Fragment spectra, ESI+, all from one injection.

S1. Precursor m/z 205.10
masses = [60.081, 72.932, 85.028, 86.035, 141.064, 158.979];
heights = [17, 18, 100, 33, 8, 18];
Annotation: Likely inorganic or metal-containing ion. This scan alone may not settle the call. Estimated probability 0.78. RT = 1.9 min

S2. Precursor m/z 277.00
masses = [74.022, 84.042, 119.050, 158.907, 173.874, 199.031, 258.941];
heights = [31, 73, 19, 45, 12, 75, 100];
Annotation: Likely inorganic or metal-containing ion. This scan alone may not settle the call. Estimated probability 0.78. RT = 1.9 min

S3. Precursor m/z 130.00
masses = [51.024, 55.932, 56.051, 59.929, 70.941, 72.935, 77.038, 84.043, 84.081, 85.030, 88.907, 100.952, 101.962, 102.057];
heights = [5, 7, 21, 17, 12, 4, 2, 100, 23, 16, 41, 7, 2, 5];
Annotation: Likely inorganic or metal-containing ion. This scan alone may not settle the call. Estimated probability 0.78. RT = 1.9 min

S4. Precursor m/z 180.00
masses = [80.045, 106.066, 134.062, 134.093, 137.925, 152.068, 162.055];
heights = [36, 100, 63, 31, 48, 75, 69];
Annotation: Likely inorganic or metal-containing ion. This scan alone may not settle the call. Estimated probability 0.78. RT = 1.9 min

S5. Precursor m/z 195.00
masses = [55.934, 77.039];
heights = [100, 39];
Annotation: Likely inorganic or metal-containing ion. This scan alone may not settle the call. Estimated probability 0.78. RT = 1.9 min

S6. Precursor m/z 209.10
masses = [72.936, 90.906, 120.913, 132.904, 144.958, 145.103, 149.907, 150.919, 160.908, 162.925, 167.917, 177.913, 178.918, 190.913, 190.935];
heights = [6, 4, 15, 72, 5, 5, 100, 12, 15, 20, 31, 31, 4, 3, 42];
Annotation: Likely inorganic or metal-containing ion. Estimated probability 0.80. RT = 1.9 min

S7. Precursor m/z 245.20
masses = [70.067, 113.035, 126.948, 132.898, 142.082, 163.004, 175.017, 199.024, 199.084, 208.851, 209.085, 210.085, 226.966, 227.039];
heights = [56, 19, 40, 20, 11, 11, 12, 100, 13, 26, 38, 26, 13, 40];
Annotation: Likely inorganic or metal-containing ion. This scan alone may not settle the call. Estimated probability 0.78. RT = 1.9 min

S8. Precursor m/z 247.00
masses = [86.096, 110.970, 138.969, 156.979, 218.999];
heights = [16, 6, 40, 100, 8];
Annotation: Likely inorganic or metal-containing ion. Estimated probability 0.80. RT = 1.9 min

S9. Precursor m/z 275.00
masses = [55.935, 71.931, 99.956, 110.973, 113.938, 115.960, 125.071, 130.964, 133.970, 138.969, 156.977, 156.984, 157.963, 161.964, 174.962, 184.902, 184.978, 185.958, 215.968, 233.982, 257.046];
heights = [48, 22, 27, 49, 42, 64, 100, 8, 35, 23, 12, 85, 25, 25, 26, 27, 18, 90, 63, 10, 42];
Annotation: Likely inorganic or metal-containing ion. This scan alone may not settle the call. Estimated probability 0.78. RT = 1.9 min

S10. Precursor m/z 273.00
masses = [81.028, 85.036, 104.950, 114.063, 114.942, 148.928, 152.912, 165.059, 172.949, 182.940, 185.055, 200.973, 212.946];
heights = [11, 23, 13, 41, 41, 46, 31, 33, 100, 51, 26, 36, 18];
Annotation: Likely inorganic or metal-containing ion. This scan alone may not settle the call. Estimated probability 0.78. RT = 1.9 min

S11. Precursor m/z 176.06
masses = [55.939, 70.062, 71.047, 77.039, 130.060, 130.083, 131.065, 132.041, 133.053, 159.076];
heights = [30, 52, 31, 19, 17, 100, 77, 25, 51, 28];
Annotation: Likely inorganic or metal-containing ion. This scan alone may not settle the call. Estimated probability 0.78. RT = 1.9 min

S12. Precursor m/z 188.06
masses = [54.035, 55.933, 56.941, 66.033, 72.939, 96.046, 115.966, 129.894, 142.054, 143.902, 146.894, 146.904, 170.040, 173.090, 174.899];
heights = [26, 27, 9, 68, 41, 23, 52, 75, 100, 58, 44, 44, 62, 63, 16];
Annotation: Likely inorganic or metal-containing ion. This scan alone may not settle the call. Estimated probability 0.78. RT = 1.9 min

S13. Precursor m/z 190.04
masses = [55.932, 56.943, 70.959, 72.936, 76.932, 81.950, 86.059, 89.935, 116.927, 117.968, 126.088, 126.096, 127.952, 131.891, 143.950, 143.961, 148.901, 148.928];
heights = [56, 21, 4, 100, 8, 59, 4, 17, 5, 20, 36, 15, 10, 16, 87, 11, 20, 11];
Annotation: Likely inorganic or metal-containing ion. Estimated probability 0.80. RT = 2.0 min

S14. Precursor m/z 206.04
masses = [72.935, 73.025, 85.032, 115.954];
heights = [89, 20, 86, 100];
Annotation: Likely inorganic or metal-containing ion. This scan alone may not settle the call. Estimated probability 0.78. RT = 2.0 min

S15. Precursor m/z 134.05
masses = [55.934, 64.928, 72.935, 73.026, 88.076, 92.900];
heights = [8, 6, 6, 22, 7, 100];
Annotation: Likely inorganic or metal-containing ion. Estimated probability 0.80. RT = 2.0 min

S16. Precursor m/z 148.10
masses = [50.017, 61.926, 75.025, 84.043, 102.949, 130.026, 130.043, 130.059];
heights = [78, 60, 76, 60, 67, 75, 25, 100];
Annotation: Likely inorganic or metal-containing ion. This scan alone may not settle the call. Estimated probability 0.78. RT = 2.0 min

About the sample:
Species: Mus musculus
MS platform: ABI Sciex 5600 TripleTOF
Treatment: none (chow diet)
Genotype: Ahr heterozygous (Ahr+/-)
Material: serum
This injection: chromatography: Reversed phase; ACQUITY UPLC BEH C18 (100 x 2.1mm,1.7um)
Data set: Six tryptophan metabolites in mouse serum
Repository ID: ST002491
